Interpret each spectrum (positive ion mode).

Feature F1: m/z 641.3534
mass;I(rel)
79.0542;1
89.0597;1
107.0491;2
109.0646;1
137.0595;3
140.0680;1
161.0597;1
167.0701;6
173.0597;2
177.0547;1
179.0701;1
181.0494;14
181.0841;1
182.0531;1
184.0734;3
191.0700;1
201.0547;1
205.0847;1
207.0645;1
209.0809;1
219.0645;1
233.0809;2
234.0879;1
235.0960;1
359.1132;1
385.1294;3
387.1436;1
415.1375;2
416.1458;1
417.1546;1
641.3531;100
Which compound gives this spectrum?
Small ions: 109.0646 C7H9O+, 107.0491 C7H7O+, 89.0597 C4H9O2+. No formula scored well. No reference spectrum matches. Eluted at 250 s.

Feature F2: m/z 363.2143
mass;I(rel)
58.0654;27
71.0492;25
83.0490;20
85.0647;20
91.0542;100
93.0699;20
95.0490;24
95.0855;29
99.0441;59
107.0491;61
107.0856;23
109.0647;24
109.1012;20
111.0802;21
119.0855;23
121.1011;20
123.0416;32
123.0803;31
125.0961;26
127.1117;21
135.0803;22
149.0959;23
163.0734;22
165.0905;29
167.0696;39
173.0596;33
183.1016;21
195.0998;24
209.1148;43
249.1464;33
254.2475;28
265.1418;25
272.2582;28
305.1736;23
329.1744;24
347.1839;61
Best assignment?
Ion formula probably C19H32NaO5+. This ion alone may not settle the call. Estimated probability 0.61. Eluted at 258 s.
Annotated peaks: 71.0492: C4H7O+; 83.0490: C5H7O+; 85.0647: C5H9O+; 91.0542: C7H7+; 93.0699: C7H9+; 95.0490: C6H7O+; 95.0855: C7H11+; 99.0441: C5H7O2+; 107.0491: C7H7O+; 107.0856: C8H11+; 109.0647: C7H9O+; 109.1012: C8H13+; 111.0802: C7H11O+; 119.0855: C9H11+; 121.1011: C9H13+; 123.0416: C5H8NaO2+; 123.0803: C8H11O+; 125.0961: C8H13O+; 127.1117: C8H15O+; 135.0803: C9H11O+; 149.0959: C10H13O+; 163.0734: C8H12NaO2+; 165.0905: C10H13O2+; 167.0696: C9H11O3+; 173.0596: C11H9O2+; 183.1016: C10H15O3+; 195.0998: C9H16NaO3+; 209.1148: C10H18NaO3+; 249.1464: C13H22NaO3+; 265.1418: C13H22NaO4+; 347.1839: C18H28NaO5+

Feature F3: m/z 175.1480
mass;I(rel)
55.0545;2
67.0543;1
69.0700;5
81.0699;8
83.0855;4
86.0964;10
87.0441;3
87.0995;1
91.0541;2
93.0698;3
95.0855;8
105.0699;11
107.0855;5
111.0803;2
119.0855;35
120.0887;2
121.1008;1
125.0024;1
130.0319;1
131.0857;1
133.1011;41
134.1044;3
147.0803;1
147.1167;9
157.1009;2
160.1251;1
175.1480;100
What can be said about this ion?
Neutral losses: C2H4 to 147.1167, C3H6 to 133.1011, C4H8 to 119.0855, C5H8 to 107.0855. Small ions: 147.1167 C11H15+, 133.1011 C10H13+, 119.0855 C9H11+, 107.0855 C8H11+, 105.0699 C8H9+, 95.0855 C7H11+, 93.0698 C7H9+, 91.0541 C7H7+, 83.0855 C6H11+, 81.0699 C6H9+, 69.0700 C5H9+, 55.0545 C4H7+. No formula scored well. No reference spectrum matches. Eluted at 258 s.

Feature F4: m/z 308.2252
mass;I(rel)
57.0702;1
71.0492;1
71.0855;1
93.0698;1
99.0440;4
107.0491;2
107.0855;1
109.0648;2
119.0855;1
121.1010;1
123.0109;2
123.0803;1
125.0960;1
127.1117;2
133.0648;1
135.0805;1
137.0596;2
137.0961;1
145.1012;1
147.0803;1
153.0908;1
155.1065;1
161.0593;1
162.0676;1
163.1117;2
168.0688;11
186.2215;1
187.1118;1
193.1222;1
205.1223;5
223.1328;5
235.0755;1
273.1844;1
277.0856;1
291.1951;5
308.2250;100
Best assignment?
Small ions: 107.0855 C8H11+, 107.0491 C7H7O+, 99.0440 C5H7O2+, 93.0698 C7H9+, 71.0855 C5H11+, 71.0492 C4H7O+, 57.0702 C4H9+. No formula scored well. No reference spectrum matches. Eluted at 269 s.

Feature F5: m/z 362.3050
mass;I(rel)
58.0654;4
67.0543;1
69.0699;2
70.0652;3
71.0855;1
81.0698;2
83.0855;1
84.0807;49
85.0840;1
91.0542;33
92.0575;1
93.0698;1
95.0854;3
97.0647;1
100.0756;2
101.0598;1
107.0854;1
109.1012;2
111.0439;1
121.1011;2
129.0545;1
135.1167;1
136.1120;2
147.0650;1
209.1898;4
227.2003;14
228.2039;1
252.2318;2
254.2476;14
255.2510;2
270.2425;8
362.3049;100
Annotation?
Likely formula C23H40NO2 ([M]+, ion C23H40NO2+). Class: Benzene and substituted derivatives. Estimated probability 0.86. Eluted at 340 s.
Annotated peaks: 58.0654: C3H8N+; 69.0699: C5H9+; 70.0652: C4H8N+; 81.0698: C6H9+; 84.0807: C5H10N+; 91.0542: C7H7+; 95.0854: C7H11+; 109.1012: C8H13+; 209.1898: C14H25O+; 227.2003: C14H27O2+; 252.2318: C16H30NO+; 254.2476: C16H32NO+; 270.2425: C16H32NO2+; 362.3049: C23H40NO2+ precursor

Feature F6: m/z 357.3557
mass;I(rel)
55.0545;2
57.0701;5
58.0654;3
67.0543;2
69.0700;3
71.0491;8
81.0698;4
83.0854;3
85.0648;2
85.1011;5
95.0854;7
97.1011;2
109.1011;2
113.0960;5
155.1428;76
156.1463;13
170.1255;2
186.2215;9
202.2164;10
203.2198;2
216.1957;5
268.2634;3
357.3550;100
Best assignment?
Ion formula probably C22H46NO2+. The selected precursor is its M+1 isotope peak. Estimated probability 0.67. Eluted at 344 s.

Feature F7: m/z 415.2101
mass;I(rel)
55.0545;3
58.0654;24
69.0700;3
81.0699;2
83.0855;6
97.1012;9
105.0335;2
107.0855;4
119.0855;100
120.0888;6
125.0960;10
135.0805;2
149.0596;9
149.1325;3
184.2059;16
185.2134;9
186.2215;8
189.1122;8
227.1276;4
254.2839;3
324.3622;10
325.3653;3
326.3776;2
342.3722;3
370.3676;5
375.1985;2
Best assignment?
Ion formula probably C24H31O6+. This ion alone may not settle the call. Estimated probability 0.58. Eluted at 357 s.
Annotated peaks: 83.0855: C6H11+; 97.1012: C7H13+; 119.0855: C9H11+; 125.0960: C8H13O+; 149.0596: C9H9O2+; 189.1122: C9H17O4+

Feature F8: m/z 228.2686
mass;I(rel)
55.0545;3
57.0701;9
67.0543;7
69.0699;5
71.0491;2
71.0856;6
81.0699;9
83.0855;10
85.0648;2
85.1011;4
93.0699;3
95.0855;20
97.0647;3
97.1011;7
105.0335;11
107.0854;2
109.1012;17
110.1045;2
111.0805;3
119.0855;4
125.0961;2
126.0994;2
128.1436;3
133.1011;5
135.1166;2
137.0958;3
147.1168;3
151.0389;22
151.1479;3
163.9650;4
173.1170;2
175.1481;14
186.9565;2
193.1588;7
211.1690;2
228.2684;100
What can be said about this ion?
Ion formula probably C15H34N+. Eluted at 363 s.

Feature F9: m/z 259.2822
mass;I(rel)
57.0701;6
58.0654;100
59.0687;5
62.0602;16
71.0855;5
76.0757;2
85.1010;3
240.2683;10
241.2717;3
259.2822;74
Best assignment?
Small ions: 58.0654 C3H8N+, 57.0701 C4H9+. No formula scored well. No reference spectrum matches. Eluted at 368 s.

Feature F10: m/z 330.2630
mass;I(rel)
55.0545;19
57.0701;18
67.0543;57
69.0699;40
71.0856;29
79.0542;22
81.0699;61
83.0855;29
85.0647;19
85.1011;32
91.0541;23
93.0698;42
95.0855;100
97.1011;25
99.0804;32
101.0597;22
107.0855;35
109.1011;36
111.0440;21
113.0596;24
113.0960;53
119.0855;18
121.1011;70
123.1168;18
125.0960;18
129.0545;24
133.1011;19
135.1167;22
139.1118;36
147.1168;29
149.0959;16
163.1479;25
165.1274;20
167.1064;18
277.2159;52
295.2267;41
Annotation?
[M+NH4]+ of C18H32O4; a weak lead is CCCCCC1OC1CC1OC1CCCCCCCC(=O)O or something close to it. Estimated probability 0.52. Eluted at 368 s.
Annotated peaks: 55.0545: C4H7+; 57.0701: C4H9+; 67.0543: C5H7+; 69.0699: C5H9+; 71.0856: C5H11+; 79.0542: C6H7+; 81.0699: C6H9+; 83.0855: C6H11+; 85.0647: C5H9O+; 85.1011: C6H13+; 91.0541: C7H7+; 93.0698: C7H9+; 95.0855: C7H11+; 97.1011: C7H13+; 99.0804: C6H11O+; 101.0597: C5H9O2+; 107.0855: C8H11+; 109.1011: C8H13+; 111.0440: C6H7O2+; 113.0596: C6H9O2+; 113.0960: C7H13O+; 119.0855: C9H11+; 121.1011: C9H13+; 123.1168: C9H15+; 125.0960: C8H13O+; 129.0545: C6H9O3+; 133.1011: C10H13+; 135.1167: C10H15+; 139.1118: C9H15O+; 147.1168: C11H15+; 149.0959: C10H13O+; 163.1479: C12H19+; 165.1274: C11H17O+; 167.1064: C10H15O2+; 277.2159: C18H29O2+; 295.2267: C18H31O3+
Chance of each structure for C18H32O4 [M+NH4]+: CCCCCC1OC1CC1OC1CCCCCCCC(=O)O (0.41); something else (0.59)

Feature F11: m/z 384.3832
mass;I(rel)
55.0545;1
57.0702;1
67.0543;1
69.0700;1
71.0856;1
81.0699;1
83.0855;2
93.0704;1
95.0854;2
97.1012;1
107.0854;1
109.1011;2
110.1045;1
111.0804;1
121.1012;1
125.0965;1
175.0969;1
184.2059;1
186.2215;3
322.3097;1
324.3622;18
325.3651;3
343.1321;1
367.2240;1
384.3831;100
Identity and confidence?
Ion formula probably C24H50NO2+. Estimated probability 0.83. Eluted at 394 s.
Annotated peaks: 55.0545: C4H7+; 57.0702: C4H9+; 67.0543: C5H7+; 69.0700: C5H9+; 71.0856: C5H11+; 81.0699: C6H9+; 83.0855: C6H11+; 95.0854: C7H11+; 97.1012: C7H13+; 109.1011: C8H13+; 184.2059: C12H26N+; 186.2215: C12H28N+; 322.3097: C21H40NO+; 324.3622: C22H46N+; 384.3831: C24H50NO2+ precursor

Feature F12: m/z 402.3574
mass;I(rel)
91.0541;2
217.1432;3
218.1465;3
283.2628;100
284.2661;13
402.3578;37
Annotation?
[M]+ of C23H48NO4; a weak lead is 2-hexadecanoyloxyethyl-bis(2-hydroxyethyl)-methylazanium, CCCCCCCCCCCCCCCC(=O)OCC[N+](C)(CCO)CCO or something close to it. Estimated probability 0.69. Eluted at 399 s.
Annotated peaks: 283.2628: C18H35O2+; 402.3578: C23H48NO4+ precursor
Chance of each structure: 2-hexadecanoyloxyethyl-bis(2-hydroxyethyl)-methylazanium, CCCCCCCCCCCCCCCC(=O)OCC[N+](C)(CCO)CCO as [M]+ (0.69); 2-[2-[2-(methylamino)ethoxy]ethoxy]ethyl hexadecanoate, CCCCCCCCCCCCCCCC(=O)OCCOCCOCCNC as [M+H]+ (0.05); something else (0.26)

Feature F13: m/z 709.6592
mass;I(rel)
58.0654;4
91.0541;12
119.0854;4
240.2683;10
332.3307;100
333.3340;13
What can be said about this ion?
Candidate ion formulas, none certain: C47H85N2O2+, score 0.70. If C47H85N2O2+: fragments: 332.3307 C23H42N+, 240.2683 C16H34N+, 91.0541 C7H7+, 58.0654 C3H8N+. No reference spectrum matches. Eluted at 400 s.

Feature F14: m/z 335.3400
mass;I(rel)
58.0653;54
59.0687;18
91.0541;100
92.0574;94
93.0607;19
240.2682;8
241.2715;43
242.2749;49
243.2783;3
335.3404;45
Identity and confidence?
Small ions: 91.0541 C7H7+, 58.0653 C3H8N+. No formula scored well. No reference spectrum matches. Eluted at 402 s.

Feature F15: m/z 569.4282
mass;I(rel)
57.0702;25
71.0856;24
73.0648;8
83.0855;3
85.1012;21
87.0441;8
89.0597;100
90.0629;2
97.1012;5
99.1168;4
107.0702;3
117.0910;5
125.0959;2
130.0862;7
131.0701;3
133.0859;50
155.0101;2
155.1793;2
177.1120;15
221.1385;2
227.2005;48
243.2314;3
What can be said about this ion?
[M+H]+ of C29H60O10; a weak lead is CCCCCCCCCCCOCCOCCOCCOCCOCCOCCOCCOCCOCCO or something close to it. Class: Organooxygen compounds. Estimated probability 0.51. Eluted at 414 s.
Annotated peaks: 57.0702: C4H9+; 71.0856: C5H11+; 73.0648: C4H9O+; 85.1012: C6H13+; 87.0441: C4H7O2+; 89.0597: C4H9O2+; 97.1012: C7H13+; 117.0910: C6H13O2+; 133.0859: C6H13O3+; 177.1120: C8H17O4+; 227.2005: C14H27O2+
Chance of each structure for C29H60O10 [M+H]+: CCCCCCCCCCCOCCOCCOCCOCCOCCOCCOCCOCCOCCO (0.51); something else (0.49)

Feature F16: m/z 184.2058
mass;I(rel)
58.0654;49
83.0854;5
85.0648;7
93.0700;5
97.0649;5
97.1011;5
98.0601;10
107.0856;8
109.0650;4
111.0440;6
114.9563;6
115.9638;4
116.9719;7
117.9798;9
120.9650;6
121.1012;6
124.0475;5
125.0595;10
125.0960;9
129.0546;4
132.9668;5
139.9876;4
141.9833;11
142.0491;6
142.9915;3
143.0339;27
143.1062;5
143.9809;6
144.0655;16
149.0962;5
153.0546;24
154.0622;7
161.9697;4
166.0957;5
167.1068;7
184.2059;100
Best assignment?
Ion formula probably C12H26N+. Eluted at 426 s.

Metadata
Source given for the study: built environment
Acquired on: Q Exactive
Study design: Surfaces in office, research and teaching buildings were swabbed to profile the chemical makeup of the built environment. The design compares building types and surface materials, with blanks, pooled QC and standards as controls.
This injection: setting: teaching building; extract: 50% ethanol; material: metal surface swab; method: C18 positive ESI Q Exactive Plus; surface location: water_fountain
Data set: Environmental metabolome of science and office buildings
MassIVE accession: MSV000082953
